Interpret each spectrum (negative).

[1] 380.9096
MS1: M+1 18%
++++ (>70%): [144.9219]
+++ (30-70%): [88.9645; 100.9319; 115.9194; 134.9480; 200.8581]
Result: Likely inorganic or metal-containing ion. Eluted at 0.3 min. Energy setting: 21.5.

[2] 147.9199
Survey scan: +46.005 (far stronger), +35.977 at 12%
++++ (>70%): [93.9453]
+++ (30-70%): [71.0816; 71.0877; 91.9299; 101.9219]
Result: Likely inorganic or metal-containing ion. Eluted at 0.3 min. Energy setting: 21.5.

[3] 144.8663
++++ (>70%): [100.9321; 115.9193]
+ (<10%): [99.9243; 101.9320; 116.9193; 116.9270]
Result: Likely inorganic or metal-containing ion. The spectrum may be mixed. Eluted at 0.3 min. Energy setting: 21.5.

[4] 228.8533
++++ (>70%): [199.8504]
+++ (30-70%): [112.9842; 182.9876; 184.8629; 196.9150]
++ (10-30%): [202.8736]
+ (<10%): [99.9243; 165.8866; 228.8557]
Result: Likely inorganic or metal-containing ion. The spectrum may be mixed. Eluted at 0.3 min. Energy setting: 21.5.

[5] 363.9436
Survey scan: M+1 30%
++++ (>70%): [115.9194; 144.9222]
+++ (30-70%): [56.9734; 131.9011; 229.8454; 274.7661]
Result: Likely inorganic or metal-containing ion. Eluted at 0.3 min. Energy setting: 21.5.

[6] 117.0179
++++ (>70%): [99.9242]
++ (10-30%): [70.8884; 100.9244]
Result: Likely inorganic or metal-containing ion. The spectrum may be mixed. Eluted at 0.3 min. Energy setting: 21.5.

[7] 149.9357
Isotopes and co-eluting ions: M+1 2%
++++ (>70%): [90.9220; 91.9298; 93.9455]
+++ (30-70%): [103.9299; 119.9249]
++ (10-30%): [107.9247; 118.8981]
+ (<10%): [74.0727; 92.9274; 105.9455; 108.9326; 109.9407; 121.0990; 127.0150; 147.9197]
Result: Likely inorganic or metal-containing ion. Eluted at 0.4 min. Energy setting: 21.5.

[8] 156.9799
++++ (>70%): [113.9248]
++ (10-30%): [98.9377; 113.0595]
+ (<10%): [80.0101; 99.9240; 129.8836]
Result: Likely inorganic or metal-containing ion. Eluted at 0.3 min. Energy setting: 21.5.

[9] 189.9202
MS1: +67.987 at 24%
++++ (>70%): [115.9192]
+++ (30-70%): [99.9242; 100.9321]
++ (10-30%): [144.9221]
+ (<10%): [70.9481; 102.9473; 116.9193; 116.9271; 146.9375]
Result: Likely inorganic or metal-containing ion. Eluted at 0.4 min. Energy setting: 21.5.

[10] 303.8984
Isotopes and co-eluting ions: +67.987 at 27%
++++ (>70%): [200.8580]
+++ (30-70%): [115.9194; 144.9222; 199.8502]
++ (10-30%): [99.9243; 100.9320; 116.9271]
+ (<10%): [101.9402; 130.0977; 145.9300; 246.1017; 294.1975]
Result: Likely inorganic or metal-containing ion. Eluted at 0.4 min. Energy setting: 21.5.

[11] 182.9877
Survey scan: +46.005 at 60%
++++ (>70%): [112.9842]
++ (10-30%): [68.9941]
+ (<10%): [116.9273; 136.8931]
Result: Likely inorganic or metal-containing ion. Eluted at 0.4 min. Energy setting: 21.5.

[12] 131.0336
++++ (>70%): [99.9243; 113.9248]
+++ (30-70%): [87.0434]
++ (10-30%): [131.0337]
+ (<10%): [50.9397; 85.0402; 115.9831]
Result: Losses from the precursor: CO2 to 87.0434. No formula scored well. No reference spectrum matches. The spectrum may be mixed. Eluted at 0.3 min. Energy setting: 21.5.

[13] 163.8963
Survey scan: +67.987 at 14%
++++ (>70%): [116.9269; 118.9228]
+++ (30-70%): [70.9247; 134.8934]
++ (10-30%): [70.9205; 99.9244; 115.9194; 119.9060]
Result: Likely inorganic or metal-containing ion. Eluted at 0.3 min. Energy setting: 21.5.

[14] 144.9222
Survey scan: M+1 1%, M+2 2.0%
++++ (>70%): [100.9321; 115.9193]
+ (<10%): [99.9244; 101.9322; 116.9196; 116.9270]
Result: Likely inorganic or metal-containing ion. Eluted at 0.3 min. Energy setting: 21.5.

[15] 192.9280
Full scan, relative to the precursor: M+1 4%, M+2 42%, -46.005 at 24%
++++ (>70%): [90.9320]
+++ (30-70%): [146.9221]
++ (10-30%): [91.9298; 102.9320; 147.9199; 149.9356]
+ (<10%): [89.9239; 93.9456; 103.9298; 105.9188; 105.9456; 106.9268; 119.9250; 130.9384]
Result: Likely inorganic or metal-containing ion. Eluted at 0.4 min. Energy setting: 21.5.

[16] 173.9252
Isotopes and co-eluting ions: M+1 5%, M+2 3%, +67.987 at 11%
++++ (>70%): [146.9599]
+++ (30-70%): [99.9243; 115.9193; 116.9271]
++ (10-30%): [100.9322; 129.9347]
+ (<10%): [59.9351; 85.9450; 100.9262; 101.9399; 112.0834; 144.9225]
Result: Likely inorganic or metal-containing ion. Eluted at 0.4 min. Energy setting: 21.5.

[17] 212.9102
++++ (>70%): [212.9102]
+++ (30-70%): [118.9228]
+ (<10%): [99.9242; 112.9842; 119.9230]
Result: Likely inorganic or metal-containing ion. Eluted at 0.4 min. Energy setting: 21.5.

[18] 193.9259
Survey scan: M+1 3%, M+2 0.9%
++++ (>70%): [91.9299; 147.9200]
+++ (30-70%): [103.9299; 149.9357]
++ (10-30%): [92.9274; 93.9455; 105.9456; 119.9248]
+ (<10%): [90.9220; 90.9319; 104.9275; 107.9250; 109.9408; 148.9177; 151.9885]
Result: Likely inorganic or metal-containing ion. Eluted at 0.4 min. Energy setting: 21.5.

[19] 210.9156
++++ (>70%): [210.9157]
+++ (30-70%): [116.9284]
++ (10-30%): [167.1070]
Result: Likely inorganic or metal-containing ion. A better scan would help confirm this. Eluted at 0.3 min. Energy setting: 21.5.

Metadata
Source: Solanum lycopersicum
Acquired on: Thermo Q Exactive Plus Orbitrap
Extract: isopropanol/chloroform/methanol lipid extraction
Treatment: hypoxia (48 h waterlogging)
Method: C30 reversed phase, negative mode
Strain: Moneymaker
Material: roots
Dataset: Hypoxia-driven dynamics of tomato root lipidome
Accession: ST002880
